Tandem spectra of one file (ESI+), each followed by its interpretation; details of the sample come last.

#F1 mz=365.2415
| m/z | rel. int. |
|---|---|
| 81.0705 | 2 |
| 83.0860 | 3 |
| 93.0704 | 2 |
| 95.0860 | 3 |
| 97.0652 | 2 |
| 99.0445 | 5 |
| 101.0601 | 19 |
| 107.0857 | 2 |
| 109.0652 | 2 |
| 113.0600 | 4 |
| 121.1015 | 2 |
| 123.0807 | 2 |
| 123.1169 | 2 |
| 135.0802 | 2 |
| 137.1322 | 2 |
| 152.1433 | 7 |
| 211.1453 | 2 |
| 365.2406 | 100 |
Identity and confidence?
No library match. No confident formula. Fragments with one fitting formula: 152.1433 C10H18N+, 137.1322 C10H17+, 123.1169 C9H15+, 123.0807 C8H11O+, 121.1015 C9H13+, 113.0600 C6H9O2+, 109.0652 C7H9O+, 107.0857 C8H11+, 101.0601 C5H9O2+, 99.0445 C5H7O2+, 97.0652 C6H9O+, 95.0860 C7H11+, 93.0704 C7H9+, 83.0860 C6H11+, 81.0705 C6H9+. RT 3.7 min.

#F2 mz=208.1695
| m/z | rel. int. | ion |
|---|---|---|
| 79.0548 | 22 | C6H7+ |
| 81.0705 | 37 | C6H9+ |
| 91.0547 | 23 | C7H7+ |
| 93.0339 | 24 | C6H5O+ |
| 93.0703 | 40 | C7H9+ |
| 95.0860 | 34 | C7H11+ |
| 106.0417 | 52 | C7H6O+• |
| 107.0858 | 28 | C8H11+ |
| 110.0967 | 15 | C7H12N+ (C6H10O lost) |
| 121.0650 | 67 | C8H9O+ (C5H13N lost) |
| 121.1013 | 21 | C9H13+ (C4H9NO lost) |
| 124.1123 | 21 | C8H14N+ (C5H8O lost) |
| 125.0598 | 22 |  |
| 149.0597 | 100 |  |
| 153.0909 | 24 |  |
| 177.0546 | 42 |  |
| 180.1745 | 49 | C12H22N+ (CO lost) |
| 181.0859 | 22 |  |
Best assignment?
Ion formula probably C13H22NO+. RT 3.8 min.

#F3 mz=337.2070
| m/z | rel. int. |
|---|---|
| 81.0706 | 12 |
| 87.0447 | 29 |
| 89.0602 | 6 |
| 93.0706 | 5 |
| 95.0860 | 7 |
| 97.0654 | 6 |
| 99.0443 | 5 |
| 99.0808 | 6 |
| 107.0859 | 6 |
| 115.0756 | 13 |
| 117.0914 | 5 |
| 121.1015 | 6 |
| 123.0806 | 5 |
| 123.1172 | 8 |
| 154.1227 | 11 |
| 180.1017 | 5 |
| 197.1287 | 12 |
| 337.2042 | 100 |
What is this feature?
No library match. No confident formula. Fragments with one fitting formula: 154.1227 C9H16NO+, 123.1172 C9H15+, 123.0806 C8H11O+, 121.1015 C9H13+, 117.0914 C6H13O2+, 115.0756 C6H11O2+, 107.0859 C8H11+, 99.0808 C6H11O+, 99.0443 C5H7O2+, 97.0654 C6H9O+, 95.0860 C7H11+, 93.0706 C7H9+, 89.0602 C4H9O2+, 87.0447 C4H7O2+, 81.0706 C6H9+. Often a marker: 89.0602 (polyethylene glycol unit); isomers are possible. RT 3.5 min.

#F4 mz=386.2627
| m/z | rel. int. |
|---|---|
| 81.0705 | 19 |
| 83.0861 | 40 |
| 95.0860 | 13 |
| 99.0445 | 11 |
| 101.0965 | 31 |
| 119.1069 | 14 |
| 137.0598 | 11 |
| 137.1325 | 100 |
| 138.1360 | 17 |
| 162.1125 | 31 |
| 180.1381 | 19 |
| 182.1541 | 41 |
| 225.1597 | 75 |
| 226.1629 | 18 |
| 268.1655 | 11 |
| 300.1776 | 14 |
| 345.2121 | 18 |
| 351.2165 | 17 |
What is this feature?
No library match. No confident formula. Fragments with one fitting formula: 162.1125 C7H16NO3+, 137.1325 C10H17+, 119.1069 C6H15O2+, 101.0965 C6H13O+, 99.0445 C5H7O2+, 95.0860 C7H11+, 83.0861 C6H11+, 81.0705 C6H9+. RT 3.7 min.

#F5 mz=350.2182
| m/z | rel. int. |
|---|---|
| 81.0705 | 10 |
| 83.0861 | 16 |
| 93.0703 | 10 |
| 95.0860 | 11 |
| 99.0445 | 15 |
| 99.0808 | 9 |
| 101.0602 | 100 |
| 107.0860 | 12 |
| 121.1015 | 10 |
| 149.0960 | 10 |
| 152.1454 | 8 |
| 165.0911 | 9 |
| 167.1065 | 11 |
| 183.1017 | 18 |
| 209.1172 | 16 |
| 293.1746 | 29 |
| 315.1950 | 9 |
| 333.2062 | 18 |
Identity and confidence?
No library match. Tentative formulas, best first: C16H32NO7+ 0.10. Fragments with one fitting formula: 121.1015 C9H13+, 107.0860 C8H11+, 101.0602 C5H9O2+, 99.0808 C6H11O+, 99.0445 C5H7O2+, 95.0860 C7H11+, 93.0703 C7H9+, 83.0861 C6H11+, 81.0705 C6H9+. RT 3.6 min.

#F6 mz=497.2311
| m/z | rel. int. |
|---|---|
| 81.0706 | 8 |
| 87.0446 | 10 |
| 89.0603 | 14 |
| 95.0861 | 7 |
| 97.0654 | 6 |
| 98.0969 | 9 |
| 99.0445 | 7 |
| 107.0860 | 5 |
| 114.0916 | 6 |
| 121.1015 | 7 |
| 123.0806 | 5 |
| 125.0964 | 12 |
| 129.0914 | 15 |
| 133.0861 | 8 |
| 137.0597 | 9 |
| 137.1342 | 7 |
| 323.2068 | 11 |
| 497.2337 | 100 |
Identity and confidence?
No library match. Tentative formulas, best first: C24H37N2O7S+ 0.40. Fragments with one fitting formula: 129.0914 C7H13O2+, 125.0964 C8H13O+, 123.0806 C8H11O+, 121.1015 C9H13+, 114.0916 C6H12NO+, 107.0860 C8H11+, 99.0445 C5H7O2+, 98.0969 C6H12N+, 97.0654 C6H9O+, 95.0861 C7H11+, 89.0603 C4H9O2+, 87.0446 C4H7O2+, 81.0706 C6H9+. Often a marker: 89.0603 (polyethylene glycol unit); isomers are possible. RT 3.5 min.

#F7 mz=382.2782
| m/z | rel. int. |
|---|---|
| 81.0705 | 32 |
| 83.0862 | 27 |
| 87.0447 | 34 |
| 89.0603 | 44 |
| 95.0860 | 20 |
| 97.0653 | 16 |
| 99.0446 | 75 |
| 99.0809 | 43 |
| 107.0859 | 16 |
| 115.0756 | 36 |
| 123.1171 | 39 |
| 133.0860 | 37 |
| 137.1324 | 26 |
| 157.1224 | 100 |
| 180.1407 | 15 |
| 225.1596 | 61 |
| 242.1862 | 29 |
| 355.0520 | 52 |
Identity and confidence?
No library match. No confident formula. Fragments with one fitting formula: 157.1224 C9H17O2+, 137.1324 C10H17+, 123.1171 C9H15+, 115.0756 C6H11O2+, 107.0859 C8H11+, 99.0809 C6H11O+, 99.0446 C5H7O2+, 97.0653 C6H9O+, 95.0860 C7H11+, 89.0603 C4H9O2+, 87.0447 C4H7O2+, 83.0862 C6H11+, 81.0705 C6H9+. Often a marker: 89.0603 (polyethylene glycol unit); isomers are possible. RT 3.5 min.

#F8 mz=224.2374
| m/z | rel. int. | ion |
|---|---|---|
| 81.0705 | 8 | C6H9+ |
| 85.0291 | 3 |  |
| 93.0704 | 3 | C7H9+ |
| 95.0497 | 3 |  |
| 95.0860 | 7 | C7H11+ |
| 98.0968 | 3 | C6H12N+ |
| 99.0445 | 3 |  |
| 105.0339 | 6 |  |
| 107.0860 | 3 | C8H11+ |
| 109.0651 | 3 |  |
| 121.1014 | 5 | C9H13+ |
| 123.1171 | 4 | C9H15+ |
| 137.1325 | 24 | C10H17+ (C5H13N lost) |
| 149.0960 | 3 |  |
| 180.1407 | 3 |  |
| 182.1541 | 4 |  |
| 207.1378 | 7 |  |
| 224.2373 | 100 | C15H30N+ (precursor) |
Which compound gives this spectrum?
Ion formula probably C15H30N+. RT 3.5 min.

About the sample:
Listed for the study as a whole: Homo sapiens, environmental samples
Acquired on: Orbitrap (Q-Exactive)
Study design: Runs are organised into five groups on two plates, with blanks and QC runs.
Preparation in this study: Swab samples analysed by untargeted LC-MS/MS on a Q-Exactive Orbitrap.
Material: swab
Repository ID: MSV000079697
